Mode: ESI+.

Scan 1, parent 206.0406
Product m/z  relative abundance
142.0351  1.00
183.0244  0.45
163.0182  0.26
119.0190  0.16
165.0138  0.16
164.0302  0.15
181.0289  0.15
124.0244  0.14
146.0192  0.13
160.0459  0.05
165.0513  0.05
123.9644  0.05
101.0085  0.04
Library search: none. Formula: undetermined. Neutral losses: C2H2O to 164.0302, C2H4O2 to 146.0192. Observed at 14.6 min.

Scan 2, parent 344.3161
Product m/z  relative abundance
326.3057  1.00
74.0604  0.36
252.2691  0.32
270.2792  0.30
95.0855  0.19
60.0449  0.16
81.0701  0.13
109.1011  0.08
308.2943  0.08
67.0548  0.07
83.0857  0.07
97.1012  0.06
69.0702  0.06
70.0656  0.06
A weak lead: Cer 20:0;O2, C20H41NO3, [M+H]+. Confidence 0.54. Observed at 12.1 min.
Annotated peaks: 60.0449 = C2H6NO+ | 67.0548 = C5H7+ | 69.0702 = C5H9+ | 70.0656 = C4H8N+ | 74.0604 = C3H8NO+ | 81.0701 = C6H9+ | 83.0857 = C6H11+ | 95.0855 = C7H11+ | 97.1012 = C7H13+ | 109.1011 = C8H13+ | 252.2691 = C17H34N+ (C3H8O3 lost) | 270.2792 = C17H36NO+ (C3H6O2 lost) | 308.2943 = C20H38NO+ (2 H2O lost) | 326.3057 = C20H40NO2+ (H2O lost)

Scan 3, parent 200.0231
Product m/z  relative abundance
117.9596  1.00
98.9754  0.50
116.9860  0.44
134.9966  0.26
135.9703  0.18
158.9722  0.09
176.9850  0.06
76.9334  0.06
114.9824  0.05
Likely inorganic or metal-containing ion. Confidence 0.80. Observed at 14.6 min.

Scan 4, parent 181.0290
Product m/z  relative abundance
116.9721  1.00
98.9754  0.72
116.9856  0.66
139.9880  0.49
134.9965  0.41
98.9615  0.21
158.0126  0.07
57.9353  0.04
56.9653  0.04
Likely inorganic or metal-containing ion. Confidence 0.80. Observed at 14.4 min.

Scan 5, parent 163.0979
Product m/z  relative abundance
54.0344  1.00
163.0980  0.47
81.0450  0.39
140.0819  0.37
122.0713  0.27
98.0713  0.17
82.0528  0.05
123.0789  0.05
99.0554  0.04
Likely formula C8H10N4 ([M+H]+, ion C8H11N4+). Confidence 0.89. Observed at 13.0 min.
Annotated peaks: 54.0344 = C3H4N+ (C5H7N3 lost) | 81.0450 = C4H5N2+ (C4H6N2 lost) | 98.0713 = C4H8N3+ (C4H3N lost) | 122.0713 = C6H8N3+ (C2H3N lost) | 163.0980 = C8H11N4+ (precursor)

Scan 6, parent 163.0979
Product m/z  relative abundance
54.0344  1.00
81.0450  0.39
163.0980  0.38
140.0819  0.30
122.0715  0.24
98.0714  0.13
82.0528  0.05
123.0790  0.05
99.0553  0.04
Likely formula C8H10N4 ([M+H]+, ion C8H11N4+). Confidence 0.89. Observed at 12.7 min.
Annotated peaks: 54.0344 = C3H4N+ (C5H7N3 lost) | 81.0450 = C4H5N2+ (C4H6N2 lost) | 98.0714 = C4H8N3+ (C4H3N lost) | 122.0715 = C6H8N3+ (C2H3N lost) | 163.0980 = C8H11N4+ (precursor)

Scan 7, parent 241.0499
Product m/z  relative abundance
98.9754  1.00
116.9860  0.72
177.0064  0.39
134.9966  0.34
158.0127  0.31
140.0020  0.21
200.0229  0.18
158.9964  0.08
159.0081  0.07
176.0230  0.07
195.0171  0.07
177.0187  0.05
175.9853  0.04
Reads as calcium adduct ion (CaC8H13N2O4+). Confidence 0.88. Observed at 14.5 min.

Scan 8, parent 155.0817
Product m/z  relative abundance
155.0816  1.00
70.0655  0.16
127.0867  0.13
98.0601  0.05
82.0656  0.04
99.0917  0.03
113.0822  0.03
Likely Cyclo-prolylglycine, O=C1NCC(=O)N2CCCC12 or a close isomer (C7H10N2O2, [M+H]+). Likely class: Carboxylic acids and derivatives. Confidence 0.75. Observed at 12.7 min.
Chance of each structure for C7H10N2O2 [M+H]+: Cyclo-prolylglycine, O=C1NCC(=O)N2CCCC12: 46% | none of these: 54%
Annotated peaks: 70.0655 = C4H8N+ (C3H3NO2 lost) | 82.0656 = C5H8N+ (C2H3NO2 lost) | 98.0601 = C5H8NO+ (C2H3NO lost) | 99.0917 = C5H11N2+ (C2O2 lost) | 127.0867 = C6H11N2O+ (CO lost) | 155.0816 = C7H11N2O2+ (precursor)

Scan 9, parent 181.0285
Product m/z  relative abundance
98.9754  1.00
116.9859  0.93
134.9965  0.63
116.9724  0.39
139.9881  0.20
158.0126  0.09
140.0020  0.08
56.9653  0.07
Likely inorganic or metal-containing ion. Confidence 0.80. Observed at 14.6 min.

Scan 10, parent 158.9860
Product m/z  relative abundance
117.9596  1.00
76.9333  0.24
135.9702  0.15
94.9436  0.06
Likely inorganic or metal-containing ion. Confidence 0.80. Observed at 14.5 min.

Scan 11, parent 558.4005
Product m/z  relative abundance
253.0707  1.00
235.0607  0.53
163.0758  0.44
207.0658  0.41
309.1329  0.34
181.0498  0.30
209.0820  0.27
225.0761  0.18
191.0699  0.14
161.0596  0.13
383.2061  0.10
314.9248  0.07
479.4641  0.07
Tentatively tetrapentyl cyclohexane-1,2,4,5-tetracarboxylate, CCCCCOC(=O)C1CC(C(=O)OCCCCC)C(C(=O)OCCCCC)CC1C(=O)OCCCCC or a related isomer (C30H52O8, [M+NH4]+). Confidence 0.51. Observed at 12.8 min.
Annotated peaks: 161.0596 = C10H9O2+ | 163.0758 = C10H11O2+ | 181.0498 = C9H9O4+ | 191.0699 = C11H11O3+ | 207.0658 = C11H11O4+ | 209.0820 = C11H13O4+ | 225.0761 = C11H13O5+ | 235.0607 = C12H11O5+ | 253.0707 = C12H13O6+

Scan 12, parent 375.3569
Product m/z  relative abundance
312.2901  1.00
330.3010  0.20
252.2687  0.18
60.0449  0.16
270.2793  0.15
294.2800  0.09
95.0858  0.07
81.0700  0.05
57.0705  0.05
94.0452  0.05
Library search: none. Ranked ion formulas (unconfirmed): C21H47N2O3+ (83% of fragment height). Low-mass fragments fit 95.0858 C7H11+, 60.0449 C2H6NO+. Observed at 12.0 min.

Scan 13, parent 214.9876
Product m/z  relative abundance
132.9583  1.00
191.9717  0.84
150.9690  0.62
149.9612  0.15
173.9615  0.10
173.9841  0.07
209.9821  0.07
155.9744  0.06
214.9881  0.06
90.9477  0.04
Likely inorganic or metal-containing ion. Confidence 0.80. Observed at 14.6 min.

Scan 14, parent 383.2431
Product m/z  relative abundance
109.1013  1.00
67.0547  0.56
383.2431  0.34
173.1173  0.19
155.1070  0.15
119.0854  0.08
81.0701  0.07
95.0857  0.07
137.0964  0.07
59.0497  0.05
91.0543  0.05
Ion formula probably C21H35O6+. May be an in-source fragment. Confidence 0.88. Observed at 11.9 min.
Annotated peaks: 59.0497 = C3H7O+ | 67.0547 = C5H7+ | 81.0701 = C6H9+ | 91.0543 = C7H7+ | 95.0857 = C7H11+ | 109.1013 = C8H13+ | 119.0854 = C9H11+ | 137.0964 = C9H13O+ | 155.1070 = C9H15O2+ | 173.1173 = C9H17O3+ | 383.2431 = C21H35O6+ (precursor)

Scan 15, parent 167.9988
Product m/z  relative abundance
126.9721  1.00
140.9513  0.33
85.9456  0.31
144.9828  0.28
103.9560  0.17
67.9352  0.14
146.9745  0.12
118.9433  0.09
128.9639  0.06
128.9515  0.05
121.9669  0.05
Likely inorganic or metal-containing ion. Confidence 0.80. Observed at 14.6 min.

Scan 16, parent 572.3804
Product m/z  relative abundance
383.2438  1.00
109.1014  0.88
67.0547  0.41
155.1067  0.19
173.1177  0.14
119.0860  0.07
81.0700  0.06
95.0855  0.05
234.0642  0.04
Ion formula probably C30H54NO9+. Observed at 12.0 min.
Annotated peaks: 67.0547 = C5H7+ | 81.0700 = C6H9+ | 95.0855 = C7H11+ | 109.1014 = C8H13+ | 119.0860 = C9H11+ | 155.1067 = C9H15O2+ | 173.1177 = C9H17O3+ | 383.2438 = C21H35O6+ (C9H19NO3 lost)

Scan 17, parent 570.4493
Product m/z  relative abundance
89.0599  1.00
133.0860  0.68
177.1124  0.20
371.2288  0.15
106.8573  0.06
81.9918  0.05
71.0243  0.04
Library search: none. Formula: undetermined. Low-mass fragments fit 133.0860 C6H13O3+, 89.0599 C4H9O2+. Often a marker: 133.0860 (polyethylene glycol unit), 89.0599 (polyethylene glycol unit); isomers are possible. Observed at 12.4 min.

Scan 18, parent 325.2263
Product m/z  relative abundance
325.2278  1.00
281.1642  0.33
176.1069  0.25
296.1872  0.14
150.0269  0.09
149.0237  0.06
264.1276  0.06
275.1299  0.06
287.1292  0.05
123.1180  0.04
Ion formula probably C21H29N2O+. A better scan would help confirm this. Confidence 0.70. Observed at 12.0 min.
Annotated peaks: 176.1069 = C11H14NO+ (C10H15N lost) | 281.1642 = C18H21N2O+ (C3H8 lost) | 325.2278 = C21H29N2O+ (precursor)

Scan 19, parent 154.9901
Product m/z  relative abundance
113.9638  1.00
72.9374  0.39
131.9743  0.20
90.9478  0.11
Likely inorganic or metal-containing ion. Confidence 0.80. Observed at 14.6 min.

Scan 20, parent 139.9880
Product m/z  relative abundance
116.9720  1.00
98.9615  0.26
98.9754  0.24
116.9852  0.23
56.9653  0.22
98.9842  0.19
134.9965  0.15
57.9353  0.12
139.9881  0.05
Likely inorganic or metal-containing ion. Confidence 0.80. Observed at 14.6 min.

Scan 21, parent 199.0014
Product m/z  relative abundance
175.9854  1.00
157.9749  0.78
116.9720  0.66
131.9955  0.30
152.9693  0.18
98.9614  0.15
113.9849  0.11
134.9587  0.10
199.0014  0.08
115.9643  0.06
Likely inorganic or metal-containing ion. Confidence 0.80. Observed at 14.4 min.

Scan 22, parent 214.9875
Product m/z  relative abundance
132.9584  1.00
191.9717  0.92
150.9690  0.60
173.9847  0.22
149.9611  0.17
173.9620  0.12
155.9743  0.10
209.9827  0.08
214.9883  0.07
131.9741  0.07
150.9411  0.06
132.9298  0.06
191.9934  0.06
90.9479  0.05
Likely inorganic or metal-containing ion. Confidence 0.80. Observed at 14.5 min.

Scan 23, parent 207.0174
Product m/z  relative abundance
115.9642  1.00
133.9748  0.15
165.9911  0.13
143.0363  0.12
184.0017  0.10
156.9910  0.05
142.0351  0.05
Likely inorganic or metal-containing ion. Confidence 0.80. Observed at 14.4 min.

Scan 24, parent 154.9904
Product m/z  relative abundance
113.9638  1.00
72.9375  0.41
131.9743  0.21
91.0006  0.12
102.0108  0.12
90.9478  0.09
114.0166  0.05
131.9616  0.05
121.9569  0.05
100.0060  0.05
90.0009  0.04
Reads as iron adduct ion (FeC4H7N2O+). Confidence 0.91. Observed at 14.4 min.

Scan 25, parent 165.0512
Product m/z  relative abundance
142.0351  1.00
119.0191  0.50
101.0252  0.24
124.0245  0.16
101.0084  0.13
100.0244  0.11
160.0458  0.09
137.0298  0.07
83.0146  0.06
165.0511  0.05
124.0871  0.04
Reads as magnesium adduct ion (MgC6H9N2O2+). Confidence 0.80. Observed at 14.4 min.

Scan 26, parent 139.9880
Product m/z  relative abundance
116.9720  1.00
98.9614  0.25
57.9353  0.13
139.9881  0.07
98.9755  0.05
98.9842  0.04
Reads as nickel adduct ion (NiC4H6N2+). Confidence 0.60. Observed at 14.4 min.

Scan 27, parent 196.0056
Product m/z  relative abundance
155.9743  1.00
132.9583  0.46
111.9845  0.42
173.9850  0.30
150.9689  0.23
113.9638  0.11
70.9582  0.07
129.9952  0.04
Likely inorganic or metal-containing ion. Confidence 0.80. Observed at 14.5 min.

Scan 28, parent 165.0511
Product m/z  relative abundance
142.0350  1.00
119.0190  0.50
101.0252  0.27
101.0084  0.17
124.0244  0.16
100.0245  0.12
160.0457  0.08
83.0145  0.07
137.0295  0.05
Reads as magnesium adduct ion (MgC6H9N2O2+). Confidence 0.80. Observed at 14.5 min.

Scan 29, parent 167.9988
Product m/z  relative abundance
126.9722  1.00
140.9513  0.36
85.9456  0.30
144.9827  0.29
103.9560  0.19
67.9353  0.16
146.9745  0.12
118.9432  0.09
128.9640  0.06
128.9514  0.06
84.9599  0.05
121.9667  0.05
Likely inorganic or metal-containing ion. Confidence 0.80. Observed at 14.5 min.

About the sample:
Sample origin: Bacteroides thetaiotaomicron
Instrument: Q Exactive
Preparation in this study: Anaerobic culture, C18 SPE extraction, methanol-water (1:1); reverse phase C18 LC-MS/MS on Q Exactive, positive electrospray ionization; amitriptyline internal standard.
Treatment: Fries extract
Strain: VPI-5482
Extract: C18 SPE, methanol-water (1:1)
Time: 72 h
Medium: PSB
Method: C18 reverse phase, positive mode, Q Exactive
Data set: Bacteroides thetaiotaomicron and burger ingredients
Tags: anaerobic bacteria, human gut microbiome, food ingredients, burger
